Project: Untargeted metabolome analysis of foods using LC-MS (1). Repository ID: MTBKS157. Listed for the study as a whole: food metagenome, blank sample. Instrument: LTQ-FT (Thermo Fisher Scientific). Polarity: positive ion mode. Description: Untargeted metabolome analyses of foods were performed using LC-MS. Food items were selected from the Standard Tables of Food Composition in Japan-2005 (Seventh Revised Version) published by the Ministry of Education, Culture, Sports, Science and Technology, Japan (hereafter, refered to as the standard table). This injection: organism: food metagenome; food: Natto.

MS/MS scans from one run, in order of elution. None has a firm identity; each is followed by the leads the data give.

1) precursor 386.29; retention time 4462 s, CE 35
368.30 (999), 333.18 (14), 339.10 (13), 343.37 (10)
Ion formula probably C21H40NO5+. A better scan would help confirm this.

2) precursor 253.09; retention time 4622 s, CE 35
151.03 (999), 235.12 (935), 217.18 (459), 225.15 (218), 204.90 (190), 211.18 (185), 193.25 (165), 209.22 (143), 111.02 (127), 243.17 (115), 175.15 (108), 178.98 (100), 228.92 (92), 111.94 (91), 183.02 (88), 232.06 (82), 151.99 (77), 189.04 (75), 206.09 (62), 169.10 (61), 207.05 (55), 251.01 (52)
Ion formula probably C16H13O3+. A better scan would help confirm this.

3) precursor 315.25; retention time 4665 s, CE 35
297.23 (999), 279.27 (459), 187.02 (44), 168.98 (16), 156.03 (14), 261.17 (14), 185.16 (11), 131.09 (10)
Ion formula probably C18H35O4+. A better scan would help confirm this.

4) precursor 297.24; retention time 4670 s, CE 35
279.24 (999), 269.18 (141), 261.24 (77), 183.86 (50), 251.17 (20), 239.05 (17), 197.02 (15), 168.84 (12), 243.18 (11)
Ion formula probably C18H33O3+. This ion alone may not settle the call.

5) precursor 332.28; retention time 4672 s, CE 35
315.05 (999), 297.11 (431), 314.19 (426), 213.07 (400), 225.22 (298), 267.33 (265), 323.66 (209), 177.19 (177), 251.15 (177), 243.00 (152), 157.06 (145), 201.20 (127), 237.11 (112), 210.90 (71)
Ion formula probably C18H38NO4+. This ion alone may not settle the call.

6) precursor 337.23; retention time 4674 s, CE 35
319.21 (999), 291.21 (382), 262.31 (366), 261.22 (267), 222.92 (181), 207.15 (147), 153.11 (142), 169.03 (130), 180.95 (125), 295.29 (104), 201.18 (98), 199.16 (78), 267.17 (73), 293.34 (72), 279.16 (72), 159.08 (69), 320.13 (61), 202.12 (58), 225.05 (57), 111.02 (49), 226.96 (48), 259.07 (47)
Ion formula probably C18H34NaO4+. This ion alone may not settle the call.

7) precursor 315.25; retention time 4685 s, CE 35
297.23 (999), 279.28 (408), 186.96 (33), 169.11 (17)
Ion formula probably C18H35O4+. A better scan would help confirm this.

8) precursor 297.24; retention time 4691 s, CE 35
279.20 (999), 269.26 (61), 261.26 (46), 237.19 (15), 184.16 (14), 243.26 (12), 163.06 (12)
Ion formula probably C18H33O3+. This ion alone may not settle the call.

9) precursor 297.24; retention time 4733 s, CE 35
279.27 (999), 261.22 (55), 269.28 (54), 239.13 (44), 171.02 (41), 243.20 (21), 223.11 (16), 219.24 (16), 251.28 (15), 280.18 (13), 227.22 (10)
Ion formula probably C18H33O3+. A better scan would help confirm this.

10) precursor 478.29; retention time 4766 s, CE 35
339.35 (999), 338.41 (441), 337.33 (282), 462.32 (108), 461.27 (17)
Ion formula probably C23H45NO7P+. A better scan would help confirm this.

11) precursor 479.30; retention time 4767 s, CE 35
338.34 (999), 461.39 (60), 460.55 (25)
Ion formula probably C23H45NO7P+. The selected precursor is its M+1 isotope peak.

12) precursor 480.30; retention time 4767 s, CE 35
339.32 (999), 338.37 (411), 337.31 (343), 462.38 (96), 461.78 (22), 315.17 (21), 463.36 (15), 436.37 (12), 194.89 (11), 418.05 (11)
Ion formula probably C23H45NO7P+. The selected precursor is its M+2 isotope peak. The spectrum may be mixed.

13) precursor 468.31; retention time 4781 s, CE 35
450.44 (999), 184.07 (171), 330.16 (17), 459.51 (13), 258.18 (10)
Ion formula probably C22H47NO7P+. A better scan would help confirm this.

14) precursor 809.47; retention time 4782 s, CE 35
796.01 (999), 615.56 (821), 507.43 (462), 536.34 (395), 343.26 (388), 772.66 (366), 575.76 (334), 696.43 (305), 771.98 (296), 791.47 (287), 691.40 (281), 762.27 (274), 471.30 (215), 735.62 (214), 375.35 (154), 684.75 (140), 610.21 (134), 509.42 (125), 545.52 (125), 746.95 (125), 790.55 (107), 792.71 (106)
Ion formula probably C42H75KO10P+. This ion alone may not settle the call.

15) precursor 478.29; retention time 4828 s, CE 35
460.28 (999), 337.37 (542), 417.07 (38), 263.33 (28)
Tentatively the lipid LPE 18:2 (C23H44NO7P, [M+H]+). A better scan would help confirm this.

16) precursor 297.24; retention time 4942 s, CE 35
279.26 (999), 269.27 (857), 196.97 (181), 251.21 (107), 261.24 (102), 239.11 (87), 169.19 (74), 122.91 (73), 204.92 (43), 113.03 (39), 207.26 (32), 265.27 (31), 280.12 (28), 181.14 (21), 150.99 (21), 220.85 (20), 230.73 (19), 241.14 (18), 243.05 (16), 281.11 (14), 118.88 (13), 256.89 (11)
Ion formula probably C18H33O3+. A better scan would help confirm this.

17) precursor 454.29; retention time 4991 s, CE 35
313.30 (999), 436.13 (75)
Ion formula probably C21H45NO7P+. A better scan would help confirm this.

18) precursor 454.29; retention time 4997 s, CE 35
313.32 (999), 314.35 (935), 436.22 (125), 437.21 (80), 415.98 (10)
Ion formula probably C21H45NO7P+. A better scan would help confirm this.

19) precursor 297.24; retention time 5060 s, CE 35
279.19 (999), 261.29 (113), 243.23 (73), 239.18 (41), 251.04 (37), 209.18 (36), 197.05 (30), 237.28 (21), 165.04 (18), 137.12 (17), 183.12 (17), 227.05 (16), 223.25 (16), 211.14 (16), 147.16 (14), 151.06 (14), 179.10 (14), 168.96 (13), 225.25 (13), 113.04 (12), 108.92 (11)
Ion formula probably C18H33O3+. A better scan would help confirm this.

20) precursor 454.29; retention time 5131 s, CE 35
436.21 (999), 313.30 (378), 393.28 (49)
Ion formula probably C21H45NO7P+.

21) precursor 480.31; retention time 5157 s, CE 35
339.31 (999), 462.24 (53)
Ion formula probably C23H47NO7P+. A better scan would help confirm this.

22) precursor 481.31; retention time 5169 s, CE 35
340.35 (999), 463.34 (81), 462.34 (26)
Ion formula probably C23H47NO7P+. The selected precursor is its M+1 isotope peak.
